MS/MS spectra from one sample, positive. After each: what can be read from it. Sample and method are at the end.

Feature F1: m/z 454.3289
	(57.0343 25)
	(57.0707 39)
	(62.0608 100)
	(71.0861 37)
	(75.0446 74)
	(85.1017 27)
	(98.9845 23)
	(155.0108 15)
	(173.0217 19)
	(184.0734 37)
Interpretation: Tentatively the lipid LPE O-17:0 (C22H48NO6P, [M+H]+). Elutes at 1044 s.
Annotated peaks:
184.0734: C5H15NO4P+
173.0217: C3H10O6P+
155.0108: C3H8O5P+
98.9845: H4O4P+
85.1017: C6H13+
75.0446: C3H7O2+
71.0861: C5H11+
62.0608: C2H8NO+
57.0707: C4H9+
57.0343: C3H5O+

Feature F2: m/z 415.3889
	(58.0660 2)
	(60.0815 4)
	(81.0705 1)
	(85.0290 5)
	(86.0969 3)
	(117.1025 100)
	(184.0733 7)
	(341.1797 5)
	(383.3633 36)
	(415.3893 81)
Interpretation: Losses from the precursor: CH4O to 383.3633. Formula candidates: C24H51N2O3+ 0.80. Top candidate: [M+H]+ of C24H50N2O3. If C24H51N2O3+: fragment formulas: 383.3633 C23H47N2O2+, 117.1025 C5H13N2O+, 85.0290 C4H5O2+. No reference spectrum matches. Elutes at 1046 s.

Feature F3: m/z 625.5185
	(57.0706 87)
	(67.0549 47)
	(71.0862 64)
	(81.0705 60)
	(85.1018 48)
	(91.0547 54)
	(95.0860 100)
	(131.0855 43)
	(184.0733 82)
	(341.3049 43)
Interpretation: Formula candidates: C41H69O4+ 0.89. Top candidate: [M+H]+ of C41H68O4. If C41H69O4+: fragments: 131.0855 C10H11+, 95.0860 C7H11+, 91.0547 C7H7+, 85.1018 C6H13+, 81.0705 C6H9+, 71.0862 C5H11+, 67.0549 C5H7+, 57.0706 C4H9+. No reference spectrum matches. Elutes at 1046 s.

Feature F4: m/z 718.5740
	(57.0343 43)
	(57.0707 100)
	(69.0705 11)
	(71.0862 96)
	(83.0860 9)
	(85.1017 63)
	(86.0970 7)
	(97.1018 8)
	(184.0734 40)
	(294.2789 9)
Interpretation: Likely formula C40H80NO7P ([M+H]+, ion C40H81NO7P+). Class: Glycerophospholipids. Elutes at 1047 s.
Annotated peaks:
184.0734: C5H15NO4P+
97.1018: C7H13+
86.0970: C5H12N+
85.1017: C6H13+
83.0860: C6H11+
71.0862: C5H11+
69.0705: C5H9+
57.0707: C4H9+
57.0343: C3H5O+

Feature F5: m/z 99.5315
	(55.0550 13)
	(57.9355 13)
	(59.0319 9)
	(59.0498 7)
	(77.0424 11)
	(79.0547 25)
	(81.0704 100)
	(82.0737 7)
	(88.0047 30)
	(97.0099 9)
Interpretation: No formula scored well. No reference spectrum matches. Elutes at 1048 s.

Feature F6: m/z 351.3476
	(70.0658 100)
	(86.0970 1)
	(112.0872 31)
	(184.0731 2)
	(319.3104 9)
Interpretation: Small ions: 112.0872 C5H10N3+, 70.0658 C4H8N+. Formula candidates: C21H43N4+ 0.20. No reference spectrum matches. Elutes at 1048 s.

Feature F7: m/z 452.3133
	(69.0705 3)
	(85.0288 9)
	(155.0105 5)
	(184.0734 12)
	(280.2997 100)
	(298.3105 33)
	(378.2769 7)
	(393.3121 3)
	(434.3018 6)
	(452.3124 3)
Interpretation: Ion formula C22H47NO6P+; adduct and structure open. Elutes at 1049 s.

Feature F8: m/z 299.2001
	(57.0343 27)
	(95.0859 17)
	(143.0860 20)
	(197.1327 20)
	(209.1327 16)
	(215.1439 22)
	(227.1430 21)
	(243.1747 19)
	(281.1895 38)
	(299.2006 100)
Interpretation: Ion formula C20H27O2+; adduct and structure open. Elutes at 1050 s.
Annotated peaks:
299.2006: C20H27O2+ precursor
243.1747: C17H23O+ (C3H4O lost)
227.1430: C16H19O+ (C4H8O lost)
215.1439: C15H19O+ (C5H8O lost)
209.1327: C16H17+ (C4H10O2 lost)
197.1327: C15H17+
143.0860: C11H11+
95.0859: C7H11+
57.0343: C3H5O+

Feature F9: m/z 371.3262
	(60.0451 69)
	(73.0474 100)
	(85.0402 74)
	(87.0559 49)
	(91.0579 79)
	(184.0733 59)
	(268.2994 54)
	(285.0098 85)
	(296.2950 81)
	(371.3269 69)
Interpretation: Losses from the precursor: C2H5NO2 to 296.2950. Small ions: 87.0559 C3H7N2O+, 85.0402 C3H5N2O+, 60.0451 C2H6NO+. No formula scored well. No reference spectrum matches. Elutes at 1050 s.

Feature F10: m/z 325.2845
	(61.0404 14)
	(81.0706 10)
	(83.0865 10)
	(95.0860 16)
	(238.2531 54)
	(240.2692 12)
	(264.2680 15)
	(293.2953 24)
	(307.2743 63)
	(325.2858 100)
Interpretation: Ion formula C19H37N2O2+; adduct and structure open. Elutes at 1051 s.
Annotated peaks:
325.2858: C19H37N2O2+ precursor
240.2692: C16H34N+ (C3H3NO2 lost)
238.2531: C16H32N+ (C3H5NO2 lost)
95.0860: C7H11+
83.0865: C6H11+
81.0706: C6H9+

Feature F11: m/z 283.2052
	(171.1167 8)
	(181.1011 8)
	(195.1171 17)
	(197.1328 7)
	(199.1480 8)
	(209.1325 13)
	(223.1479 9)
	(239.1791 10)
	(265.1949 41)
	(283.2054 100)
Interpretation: Ion formula C20H27O+; adduct and structure open. Elutes at 1052 s.
Annotated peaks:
283.2054: C20H27O+ precursor
223.1479: C17H19+ (C3H8O lost)
209.1325: C16H17+ (C4H10O lost)
199.1480: C15H19+ (C5H8O lost)
197.1328: C15H17+ (C5H10O lost)
195.1171: C15H15+ (C5H12O lost)
181.1011: C14H13+
171.1167: C13H15+

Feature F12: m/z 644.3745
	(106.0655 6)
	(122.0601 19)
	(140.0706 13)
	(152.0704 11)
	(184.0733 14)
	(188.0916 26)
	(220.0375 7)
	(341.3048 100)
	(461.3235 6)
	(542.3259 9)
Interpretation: Likely formula C29H58NO12P ([M+H]+, ion C29H59NO12P+). Elutes at 1053 s.

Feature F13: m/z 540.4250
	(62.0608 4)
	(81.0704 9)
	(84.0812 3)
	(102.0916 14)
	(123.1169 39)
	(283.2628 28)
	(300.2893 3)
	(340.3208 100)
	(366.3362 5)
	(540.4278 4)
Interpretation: Likely formula C31H57NO6 ([M+H]+, ion C31H58NO6+). Elutes at 1054 s.

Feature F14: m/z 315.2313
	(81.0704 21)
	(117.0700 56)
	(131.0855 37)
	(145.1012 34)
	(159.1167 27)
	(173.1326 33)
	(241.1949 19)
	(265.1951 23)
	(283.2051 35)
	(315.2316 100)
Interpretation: Tentatively the lipid FA 20:5;O methyl ester (C21H32O3, [M+H-H2O]+). Elutes at 1054 s.
Annotated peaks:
315.2316: C21H31O2+ precursor
265.1951: C20H25+ (CH6O2 lost)
241.1949: C18H25+ (C3H6O2 lost)
173.1326: C13H17+
159.1167: C12H15+
145.1012: C11H13+
131.0855: C10H11+
117.0700: C9H9+
81.0704: C6H9+

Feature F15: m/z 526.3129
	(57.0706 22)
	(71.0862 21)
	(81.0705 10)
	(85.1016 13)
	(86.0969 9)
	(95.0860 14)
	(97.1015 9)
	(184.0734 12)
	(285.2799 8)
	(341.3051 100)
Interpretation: Likely the lipid LPS 18:0 (C24H48NO9P, [M+H]+). Elutes at 1059 s.
Annotated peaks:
341.3051: C21H41O3+
285.2799: C18H37O2+
184.0734: C5H15NO4P+
97.1015: C7H13+
95.0860: C7H11+
86.0969: C5H12N+
85.1016: C6H13+
81.0705: C6H9+
71.0862: C5H11+
57.0706: C4H9+

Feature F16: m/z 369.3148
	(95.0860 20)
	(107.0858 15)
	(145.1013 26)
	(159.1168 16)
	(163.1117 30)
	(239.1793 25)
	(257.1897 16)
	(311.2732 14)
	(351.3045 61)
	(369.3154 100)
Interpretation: Ion formula C26H41O+; adduct and structure open. Elutes at 1059 s.
Annotated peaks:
369.3154: C26H41O+ precursor
239.1793: C18H23+
163.1117: C11H15O+
159.1168: C12H15+
145.1013: C11H13+
107.0858: C8H11+
95.0860: C7H11+

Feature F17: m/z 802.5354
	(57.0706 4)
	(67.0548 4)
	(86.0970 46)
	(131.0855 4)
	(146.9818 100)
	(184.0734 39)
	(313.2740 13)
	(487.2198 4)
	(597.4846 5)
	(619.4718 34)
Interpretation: Likely the lipid PC 36:5 (C44H78NO8P, [M+Na]+). Elutes at 1060 s.
Annotated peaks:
313.2740: C19H37O3+
146.9818: C2H5NaO4P+
131.0855: C10H11+
86.0970: C5H12N+

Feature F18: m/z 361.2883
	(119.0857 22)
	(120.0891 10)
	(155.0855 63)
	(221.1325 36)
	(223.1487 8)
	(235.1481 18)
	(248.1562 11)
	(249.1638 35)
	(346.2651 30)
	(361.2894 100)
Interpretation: Best ion formula, uncertain: C27H37+. Elutes at 1060 s.
Annotated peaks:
361.2894: C27H37+ precursor
249.1638: C19H21+
248.1562: C19H20+•
235.1481: C18H19+
223.1487: C17H19+
221.1325: C17H17+
155.0855: C12H11+
119.0857: C9H11+

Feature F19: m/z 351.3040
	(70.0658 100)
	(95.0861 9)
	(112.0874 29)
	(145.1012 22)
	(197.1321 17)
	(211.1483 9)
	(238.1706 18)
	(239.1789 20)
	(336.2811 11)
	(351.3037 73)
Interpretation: Small ions: 145.1012 C11H13+, 112.0874 C5H10N3+, 95.0861 C7H11+, 70.0658 C4H8N+. No formula scored well. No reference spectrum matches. Elutes at 1060 s.

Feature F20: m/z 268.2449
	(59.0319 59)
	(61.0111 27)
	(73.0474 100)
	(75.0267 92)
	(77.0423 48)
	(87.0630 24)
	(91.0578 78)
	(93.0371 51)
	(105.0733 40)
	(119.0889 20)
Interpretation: No formula scored well. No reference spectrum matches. Elutes at 1061 s.

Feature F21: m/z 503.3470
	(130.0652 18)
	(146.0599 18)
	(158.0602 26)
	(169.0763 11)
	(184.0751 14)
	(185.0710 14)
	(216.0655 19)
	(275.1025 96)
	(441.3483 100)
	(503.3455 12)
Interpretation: Small ions: 158.0602 C10H8NO+, 130.0652 C9H8N+. No formula scored well. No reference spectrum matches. Elutes at 1065 s.

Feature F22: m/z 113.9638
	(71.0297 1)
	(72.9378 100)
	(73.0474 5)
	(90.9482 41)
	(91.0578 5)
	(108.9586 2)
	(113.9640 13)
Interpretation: Reads as iron adduct ion (FeC2H4NO+). Elutes at 1065 s.

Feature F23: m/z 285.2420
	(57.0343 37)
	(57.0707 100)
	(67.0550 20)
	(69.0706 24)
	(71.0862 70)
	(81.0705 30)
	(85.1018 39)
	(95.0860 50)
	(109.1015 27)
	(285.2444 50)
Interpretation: Likely formula C17H34O4 ([M+H-H2O]+, ion C17H33O3+). Class: Glycerolipids. Elutes at 1068 s.
Annotated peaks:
285.2444: C17H33O3+ precursor
109.1015: C8H13+
95.0860: C7H11+
85.1018: C6H13+
81.0705: C6H9+
71.0862: C5H11+
69.0706: C5H9+
67.0550: C5H7+
57.0707: C4H9+
57.0343: C3H5O+

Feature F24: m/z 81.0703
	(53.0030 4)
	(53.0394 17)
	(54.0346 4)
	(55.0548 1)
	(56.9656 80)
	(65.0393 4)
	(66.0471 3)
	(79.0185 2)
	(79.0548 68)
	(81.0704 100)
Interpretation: Losses from the precursor: C2H4 to 53.0394. Small ions: 79.0548 C6H7+. No formula scored well. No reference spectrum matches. Elutes at 1075 s.

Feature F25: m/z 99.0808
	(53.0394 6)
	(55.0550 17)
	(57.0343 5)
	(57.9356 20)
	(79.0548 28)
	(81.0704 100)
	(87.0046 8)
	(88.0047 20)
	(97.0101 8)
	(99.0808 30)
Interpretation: Likely formula C6H10O ([M+H]+, ion C6H11O+). Elutes at 1076 s.
Annotated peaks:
99.0808: C6H11O+ precursor
81.0704: C6H9+ (H2O lost)
57.0343: C3H5O+ (C3H6 lost)
55.0550: C4H7+ (C2H4O lost)
53.0394: C4H5+ (C2H6O lost)
Chance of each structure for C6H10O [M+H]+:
Cyclohexanone, O=C1CCCCC1, p=10%
not listed, p=90%

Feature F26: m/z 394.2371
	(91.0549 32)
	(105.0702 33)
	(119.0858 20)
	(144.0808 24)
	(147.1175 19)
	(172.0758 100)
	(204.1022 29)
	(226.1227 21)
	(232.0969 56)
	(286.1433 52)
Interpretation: Best ion formula, uncertain: C25H32NO3+. Elutes at 1076 s.
Annotated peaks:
232.0969: C13H14NO3+
226.1227: C15H16NO+
204.1022: C12H14NO2+
172.0758: C11H10NO+
147.1175: C11H15+
144.0808: C10H10N+
119.0858: C9H11+
105.0702: C8H9+
91.0549: C7H7+

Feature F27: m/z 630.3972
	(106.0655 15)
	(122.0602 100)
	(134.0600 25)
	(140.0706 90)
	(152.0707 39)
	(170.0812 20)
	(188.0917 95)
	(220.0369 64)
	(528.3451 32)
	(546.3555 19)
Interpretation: Small ions: 152.0707 C8H10NO2+, 140.0706 C7H10NO2+, 134.0600 C8H8NO+, 122.0602 C7H8NO+, 106.0655 C7H8N+. Formula candidates: C29H61NO11P+ 0.26; C34H57NNaO8+ 0.10. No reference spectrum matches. Elutes at 1077 s.

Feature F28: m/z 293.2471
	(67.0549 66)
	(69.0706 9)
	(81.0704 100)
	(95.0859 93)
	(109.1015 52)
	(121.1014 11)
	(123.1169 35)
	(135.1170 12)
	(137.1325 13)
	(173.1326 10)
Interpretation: Tentatively the lipid FA 18:3 methyl ester (C19H32O2, [M+H]+). Elutes at 1077 s.
Annotated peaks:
137.1325: C10H17+
135.1170: C10H15+
123.1169: C9H15+
121.1014: C9H13+
109.1015: C8H13+
95.0859: C7H11+
81.0704: C6H9+
69.0706: C5H9+
67.0549: C5H7+

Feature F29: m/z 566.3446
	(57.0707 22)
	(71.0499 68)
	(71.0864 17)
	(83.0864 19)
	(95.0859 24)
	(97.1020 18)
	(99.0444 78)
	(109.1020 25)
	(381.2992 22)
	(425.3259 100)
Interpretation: Small ions: 109.1020 C8H13+, 99.0444 C5H7O2+, 97.1020 C7H13+, 95.0859 C7H11+, 71.0499 C4H7O+. No formula scored well. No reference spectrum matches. Elutes at 1078 s.

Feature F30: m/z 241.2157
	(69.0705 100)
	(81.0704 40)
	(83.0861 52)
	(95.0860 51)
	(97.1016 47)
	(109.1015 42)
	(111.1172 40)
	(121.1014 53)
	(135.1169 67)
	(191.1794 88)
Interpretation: Likely formula C15H28O2 ([M+H]+, ion C15H29O2+). Class: Fatty Acyls. Elutes at 1080 s.
Annotated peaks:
191.1794: C14H23+ (CH6O2 lost)
121.1014: C9H13+
111.1172: C8H15+
109.1015: C8H13+
97.1016: C7H13+
95.0860: C7H11+
83.0861: C6H11+
81.0704: C6H9+
69.0705: C5H9+

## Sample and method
Sample origin: Caenorhabditis elegans
Mass spectrometer: Q Exactive HF
Preparation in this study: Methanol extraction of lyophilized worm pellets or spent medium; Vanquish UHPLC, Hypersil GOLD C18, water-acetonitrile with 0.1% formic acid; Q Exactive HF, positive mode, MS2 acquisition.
Study design: Comparative metabolomics of C. elegans mutants lacking lysosome-related organelles (glo-1) or carboxylesterases (cest genes) against wild type, to find which modular ascarosides and glucosides depend on them. Worm body (endo) and spent medium (exo) extracts were analysed.
This injection: method: MS2 acquisition: top5; material: worm body (endo-metabolome); genotype: wild type (N2)
Title: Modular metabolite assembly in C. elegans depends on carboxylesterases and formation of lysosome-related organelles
